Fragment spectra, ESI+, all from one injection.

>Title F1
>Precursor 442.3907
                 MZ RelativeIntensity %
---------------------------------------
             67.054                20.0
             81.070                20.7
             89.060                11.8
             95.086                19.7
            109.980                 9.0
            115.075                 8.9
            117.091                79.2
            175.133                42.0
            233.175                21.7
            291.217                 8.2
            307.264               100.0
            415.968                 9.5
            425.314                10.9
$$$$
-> Formula candidates: C26H52NO4+, score 0.51. Assuming C26H52NO4+: main product ions: 233.175 C12H25O4+, 175.133 C9H19O3+, 117.091 C6H13O2+, 115.075 C6H11O2+, 95.086 C7H11+, 81.070 C6H9+, 67.054 C5H7+. The spectrum may be mixed. RT = 4.5 min CE 35.

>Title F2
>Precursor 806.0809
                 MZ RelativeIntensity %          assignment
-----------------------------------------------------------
             89.060               100.0           C4H9O2+
            126.960                42.0
            144.138                46.8          C8H18NO+
            221.766                49.1
            242.871                62.6       C4KNO3P2S+•
            298.122                64.3
            391.743                56.0
            546.108                63.7
$$$$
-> Tentatively Coenzyme a, CC(C)(COP(=O)(O)OP(=O)(O)OCC1OC(n2cnc3c(N)ncnc32)C(O)C1OP(=O)(O)O)C(O)C(=O)NCCC(=O)NCCS (C21H36N7O16P3S, [M+K]+). The spectrum may be mixed. RT = 4.5 min CE 35.

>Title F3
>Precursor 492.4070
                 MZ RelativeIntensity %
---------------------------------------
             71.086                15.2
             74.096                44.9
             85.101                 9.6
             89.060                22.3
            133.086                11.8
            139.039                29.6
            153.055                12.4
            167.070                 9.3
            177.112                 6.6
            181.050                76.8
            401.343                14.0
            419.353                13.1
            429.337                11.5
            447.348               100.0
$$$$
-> Mass differences fit C2H7N to 447.348, C3H9NO2 to 401.343. By mass alone: 153.055 C8H9O3+, 139.039 C7H7O3+, 89.060 C4H9O2+, 85.101 C6H13+, 74.096 C4H12N+, 71.086 C5H11+. RT = 4.5 min CE 35.

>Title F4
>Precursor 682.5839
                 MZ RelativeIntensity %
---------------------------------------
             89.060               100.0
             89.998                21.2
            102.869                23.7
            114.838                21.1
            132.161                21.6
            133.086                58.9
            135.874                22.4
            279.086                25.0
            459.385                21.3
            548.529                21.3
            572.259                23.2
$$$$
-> Composition C37H80NO9+; not identified further. A better scan would help confirm this. The spectrum may be mixed. RT = 4.5 min CE 35.

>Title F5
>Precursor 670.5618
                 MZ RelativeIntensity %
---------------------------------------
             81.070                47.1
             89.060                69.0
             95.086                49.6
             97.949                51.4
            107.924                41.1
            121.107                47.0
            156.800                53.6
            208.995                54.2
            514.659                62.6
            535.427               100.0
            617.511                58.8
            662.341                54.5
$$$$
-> Tentative composition C39H76NO7+. A better scan would help confirm this. RT = 4.5 min CE 35.

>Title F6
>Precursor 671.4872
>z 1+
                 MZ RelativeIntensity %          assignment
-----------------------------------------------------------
             89.060                 5.3
            133.086                 6.2
            247.130                 5.0       C13H20NaO3+
            583.398               100.0 C34H56NaO6+ (loss of C5H12O)
            653.476                15.8 C39H66NaO6+ (loss of H2O)
            671.487                94.6 C39H68NaO7+ precursor
$$$$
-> Tentative composition C39H68NaO7+. RT = 4.5 min CE 35.

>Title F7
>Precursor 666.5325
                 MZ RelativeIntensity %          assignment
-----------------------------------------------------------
             79.054                17.6             C6H7+
             81.070                36.3             C6H9+
             93.070                24.2             C7H9+
             95.085                37.5            C7H11+
            109.101                19.5            C8H13+
            293.211                43.3         C18H29O3+
            335.259                17.6         C21H35O3+
            337.274                53.8         C21H37O3+
            339.290                22.7         C21H39O3+
            491.375                23.0 C30H51O5+ (loss of C9H21NO2)
            531.405               100.0
            597.489                18.5
            615.500                32.8
            631.495                30.4 C39H67O6+ (loss of H2O + NH3)
$$$$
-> C39H72NO7+; most likely C39H68O7 as [M+NH4]+. No structure assigned. RT = 4.6 min CE 35.

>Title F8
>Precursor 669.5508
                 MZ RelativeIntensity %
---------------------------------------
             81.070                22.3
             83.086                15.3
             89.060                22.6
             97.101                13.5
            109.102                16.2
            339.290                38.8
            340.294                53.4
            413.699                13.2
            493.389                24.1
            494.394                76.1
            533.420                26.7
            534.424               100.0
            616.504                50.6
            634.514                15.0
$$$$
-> Tentative composition C39H74NO7+. The selected precursor is its M+1 isotope peak. RT = 4.6 min CE 35.

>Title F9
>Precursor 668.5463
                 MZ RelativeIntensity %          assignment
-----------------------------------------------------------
             81.070                30.2             C6H9+
             83.085                15.5            C6H11+
             89.060                51.5
             93.070                17.9             C7H9+
             95.086                26.8            C7H11+
            107.086                18.8            C8H11+
            109.101                27.7            C8H13+
            133.086                24.3
            177.112                14.1
            339.290                62.7         C21H39O3+
            351.254                23.1         C21H35O4+
            493.390                78.1 C30H53O5+ (loss of C9H21NO2)
            533.420               100.0
            615.499                32.2 C39H67O5+ (loss of 2 H2O + NH3)
$$$$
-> Tentative composition C39H74NO7+. A better scan would help confirm this. The spectrum may be mixed. RT = 4.6 min CE 35.

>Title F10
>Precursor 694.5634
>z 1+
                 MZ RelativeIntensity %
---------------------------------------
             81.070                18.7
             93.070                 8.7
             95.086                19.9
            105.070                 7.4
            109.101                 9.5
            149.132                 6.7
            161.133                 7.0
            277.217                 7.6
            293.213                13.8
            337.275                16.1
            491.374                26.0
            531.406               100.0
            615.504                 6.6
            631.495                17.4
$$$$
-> By mass alone: 161.133 C12H17+, 149.132 C11H17+, 109.101 C8H13+, 105.070 C8H9+, 95.086 C7H11+, 93.070 C7H9+, 81.070 C6H9+. RT = 4.6 min CE 35.

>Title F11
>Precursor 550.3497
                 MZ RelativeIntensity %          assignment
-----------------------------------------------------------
             73.028                23.4           C3H5O2+
             85.101                10.9            C6H13+
             87.044                10.0           C4H7O2+
             89.060               100.0           C4H9O2+
             90.063                10.0
             91.018                 9.9
            133.086                46.2
            177.112                20.3          C8H17O4+
            240.979                 8.8
            281.040                20.6       C7H15NaO8P+
            337.103                29.0      C11H23NaO8P+
            393.167                63.8 C15H31NaO8P+ (loss of C10H23N)
            449.230                32.1
            505.292                22.3 C23H47NaO8P+ (loss of C2H7N)
$$$$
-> Tentative composition C25H54NNaO8P+. Another ion of the same compound would help confirm this. The spectrum may be mixed. RT = 4.6 min CE 35.

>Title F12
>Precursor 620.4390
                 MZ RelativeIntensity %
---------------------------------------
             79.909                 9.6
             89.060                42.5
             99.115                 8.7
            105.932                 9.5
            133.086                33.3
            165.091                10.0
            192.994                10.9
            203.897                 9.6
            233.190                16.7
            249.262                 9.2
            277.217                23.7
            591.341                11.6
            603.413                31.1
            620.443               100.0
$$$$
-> Mass differences fit NH3 to 603.413. By mass alone: 165.091 C10H13O2+, 89.060 C4H9O2+. RT = 4.6 min CE 35.

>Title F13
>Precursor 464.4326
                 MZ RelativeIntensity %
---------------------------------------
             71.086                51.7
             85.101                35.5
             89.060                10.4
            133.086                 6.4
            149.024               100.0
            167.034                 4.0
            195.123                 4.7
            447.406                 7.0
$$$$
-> Composition C26H58NO5+; not identified further. A better scan would help confirm this. The spectrum may be mixed. RT = 4.6 min CE 35.

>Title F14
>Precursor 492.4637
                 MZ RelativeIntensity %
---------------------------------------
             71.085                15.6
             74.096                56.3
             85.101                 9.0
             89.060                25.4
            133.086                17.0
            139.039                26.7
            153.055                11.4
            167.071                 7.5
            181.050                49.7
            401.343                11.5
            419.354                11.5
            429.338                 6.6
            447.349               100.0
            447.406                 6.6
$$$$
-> Tentative composition C28H62NO5+. The spectrum may be mixed. RT = 4.6 min CE 35.

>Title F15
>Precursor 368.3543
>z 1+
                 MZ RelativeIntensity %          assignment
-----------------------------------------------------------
             70.065               100.0            C4H8N+
            368.355                 9.2 C23H46NO2+ precursor
$$$$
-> Tentative composition C23H46NO2+. A better scan would help confirm this. RT = 4.6 min CE 35.

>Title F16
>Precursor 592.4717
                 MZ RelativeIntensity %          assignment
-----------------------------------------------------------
             85.101                 6.1            C6H13+
             86.097                11.5           C5H12N+
             87.044                18.5           C4H7O2+
             89.060                64.4
            104.107               100.0          C5H14NO+
            117.091                12.1          C6H13O2+
            125.000                14.3          C2H6O4P+
            133.086                45.3
            155.099                 8.1
            177.113                23.7
            184.074                28.4        C5H15NO4P+
            283.176                 8.3
            451.096                 6.2
            592.471                79.9 C32H67NO6P+ precursor
$$$$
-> Probably LPC O-24:1, C32H66NO6P, as [M+H]+. The spectrum may be mixed. RT = 4.7 min CE 35.

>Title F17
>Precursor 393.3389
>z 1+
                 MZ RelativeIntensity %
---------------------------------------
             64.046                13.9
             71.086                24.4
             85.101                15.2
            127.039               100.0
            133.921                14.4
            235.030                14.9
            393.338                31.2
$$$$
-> By mass alone: 127.039 C6H7O3+, 85.101 C6H13+, 71.086 C5H11+. RT = 4.7 min CE 35.

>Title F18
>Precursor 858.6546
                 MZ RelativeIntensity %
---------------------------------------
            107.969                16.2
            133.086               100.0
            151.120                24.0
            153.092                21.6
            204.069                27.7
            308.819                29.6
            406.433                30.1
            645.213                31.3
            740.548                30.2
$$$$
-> By mass alone: 153.092 C9H13O2+. The spectrum may be mixed. RT = 4.7 min CE 35.

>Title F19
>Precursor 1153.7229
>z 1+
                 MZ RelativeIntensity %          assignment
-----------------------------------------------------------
            252.269                11.2          C17H34N+
            264.269               100.0          C18H34N+
            274.093                 9.0        C11H16NO7+
            282.280                10.6         C18H36NO+
            292.104                 5.5        C11H18NO8+
            502.500                 9.0         C34H64NO+
            520.510                50.3
            682.565                18.6
            844.615                10.8       C46H86NO12+
           1135.711                 5.5 C57H103N2O20+ (loss of H2O)
$$$$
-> [M+H]+ of C57H104N2O21; a weak lead is GM3 d18:1/16:0, CCCCCCCCCCCCCC=CC(O)C(COC1OC(CO)C(OC2OC(CO)C(O)C(OC3(C(=O)O)CC(O)C(NC(C)=O)C(C(O)C(O)CO)O3)C2O)C(O)C1O)NC(=O)CCCCCCCCCCCCCCC or something close to it. Class: Sphingolipids. RT = 4.7 min CE 35.
Chance of each structure for C57H104N2O21 [M+H]+: GM3 d18:1/16:0, CCCCCCCCCCCCCC=CC(O)C(COC1OC(CO)C(OC2OC(CO)C(O)C(OC3(C(=O)O)CC(O)C(NC(C)=O)C(C(O)C(O)CO)O3)C2O)C(O)C1O)NC(=O)CCCCCCCCCCCCCCC (58%); other (42%)

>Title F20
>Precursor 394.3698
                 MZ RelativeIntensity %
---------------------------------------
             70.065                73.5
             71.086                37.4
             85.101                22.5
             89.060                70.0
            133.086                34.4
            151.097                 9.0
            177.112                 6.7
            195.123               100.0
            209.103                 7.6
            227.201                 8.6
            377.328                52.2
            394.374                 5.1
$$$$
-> By mass alone: 151.097 C6H15O4+, 89.060 C4H9O2+, 85.101 C6H13+, 71.086 C5H11+, 70.065 C4H8N+. The spectrum may be mixed. RT = 4.7 min CE 35.

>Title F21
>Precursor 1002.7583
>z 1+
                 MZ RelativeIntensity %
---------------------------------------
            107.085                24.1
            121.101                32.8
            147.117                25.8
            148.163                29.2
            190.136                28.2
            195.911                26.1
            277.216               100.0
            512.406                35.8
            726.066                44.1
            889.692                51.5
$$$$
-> By mass alone: 147.117 C11H15+, 121.101 C9H13+, 107.085 C8H11+. RT = 4.7 min CE 35.

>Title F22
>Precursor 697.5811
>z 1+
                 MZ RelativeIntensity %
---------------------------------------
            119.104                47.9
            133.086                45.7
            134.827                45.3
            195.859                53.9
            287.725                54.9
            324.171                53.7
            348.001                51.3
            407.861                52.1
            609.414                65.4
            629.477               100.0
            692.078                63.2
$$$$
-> Tentative composition C41H78NO7+. The selected precursor is its M+1 isotope peak. RT = 4.7 min CE 35.

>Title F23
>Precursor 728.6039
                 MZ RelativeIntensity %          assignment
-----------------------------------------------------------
             83.086                13.3            C6H11+
             89.060                20.9
             93.071                 9.6             C7H9+
             95.086                15.9            C7H11+
            109.102                12.7            C8H13+
            133.087                13.4
            227.130                25.1        C15H17NO+•
            229.146                31.2        C15H19NO+•
            339.293                65.5         C24H37N+•
            351.257                17.0        C24H33NO+•
            459.284                 9.8
            493.394                84.8
            533.425               100.0
            615.505                16.4
$$$$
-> Tentative composition C42H82NO8+. The call may need more than this one scan. RT = 4.8 min CE 35.

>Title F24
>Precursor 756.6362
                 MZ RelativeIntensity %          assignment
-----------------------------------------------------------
             87.044                32.4           C4H7O2+
             89.060               100.0
            117.091                21.1          C6H13O2+
            133.086                73.6
            177.112                34.4
            221.140                24.4
            227.128                41.4         C12H19O4+
            229.144                32.2         C12H21O4+
            339.291                56.2         C21H39O3+
            368.008                22.4
            444.763                20.9
            493.390                51.9
            533.422                62.5
            701.877                22.6
$$$$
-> Tentative composition C44H86NO8+. A better scan would help confirm this. The spectrum may be mixed. RT = 4.8 min CE 35.

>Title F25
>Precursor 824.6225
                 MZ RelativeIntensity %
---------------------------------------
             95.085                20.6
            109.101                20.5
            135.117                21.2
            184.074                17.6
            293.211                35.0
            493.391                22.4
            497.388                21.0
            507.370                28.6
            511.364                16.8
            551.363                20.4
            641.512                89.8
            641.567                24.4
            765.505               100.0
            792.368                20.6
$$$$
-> By mass alone: 135.117 C10H15+, 109.101 C8H13+, 95.085 C7H11+. RT = 4.8 min CE 35.

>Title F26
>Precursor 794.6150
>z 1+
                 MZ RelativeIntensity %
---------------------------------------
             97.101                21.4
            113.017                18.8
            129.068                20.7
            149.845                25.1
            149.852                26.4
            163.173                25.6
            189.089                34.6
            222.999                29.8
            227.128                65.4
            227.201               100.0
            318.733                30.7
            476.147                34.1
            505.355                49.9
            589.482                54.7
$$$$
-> Tentative composition C46H84NO9+. Another ion of the same compound would help confirm this. RT = 4.8 min CE 35.

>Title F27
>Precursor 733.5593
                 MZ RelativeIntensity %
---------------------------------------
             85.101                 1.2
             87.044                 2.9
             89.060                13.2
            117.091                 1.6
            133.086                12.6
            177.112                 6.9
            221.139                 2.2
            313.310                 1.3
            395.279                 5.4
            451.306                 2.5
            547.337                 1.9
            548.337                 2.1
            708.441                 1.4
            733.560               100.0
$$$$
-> By mass alone: 117.091 C6H13O2+, 89.060 C4H9O2+, 87.044 C4H7O2+, 85.101 C6H13+. Formula candidates: C39H77N2O10+, score 0.08. The spectrum may be mixed. RT = 4.8 min CE 35.

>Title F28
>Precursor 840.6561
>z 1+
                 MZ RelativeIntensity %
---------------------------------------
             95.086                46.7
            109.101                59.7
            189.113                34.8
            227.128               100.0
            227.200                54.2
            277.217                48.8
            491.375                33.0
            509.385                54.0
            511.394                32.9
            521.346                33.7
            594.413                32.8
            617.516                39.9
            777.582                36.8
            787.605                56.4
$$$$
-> By mass alone: 109.101 C8H13+, 95.086 C7H11+. RT = 4.8 min CE 35.

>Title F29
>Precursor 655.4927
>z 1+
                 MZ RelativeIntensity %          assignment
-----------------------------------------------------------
             85.101                39.6            C6H13+
             89.060                86.1
            103.039                31.4           C4H7O3+
            133.086               100.0
            177.113                45.6
            319.224                67.0       C18H32NaO3+
            320.228                34.9
            337.275                34.6         C21H37O3+
            338.277                39.8
            375.254                39.2         C23H35O4+
            376.256                50.2
            491.373                42.3
            493.393                40.0
            521.419                49.6
$$$$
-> Tentative composition C39H68NaO6+. A better scan would help confirm this. RT = 4.8 min CE 35.

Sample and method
Species: Homo sapiens
Acquired on: Obitrap ID-X Tribrid
Study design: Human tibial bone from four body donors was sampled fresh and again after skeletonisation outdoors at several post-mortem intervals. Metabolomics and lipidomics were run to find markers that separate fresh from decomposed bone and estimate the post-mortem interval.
This injection: material: tibial bone; time: 2-10 days (fresh, pre-placement); clinical group: deceased body donor; decomposition stage: Fresh; method: reversed-phase C18, positive ESI, lipidomics
Study: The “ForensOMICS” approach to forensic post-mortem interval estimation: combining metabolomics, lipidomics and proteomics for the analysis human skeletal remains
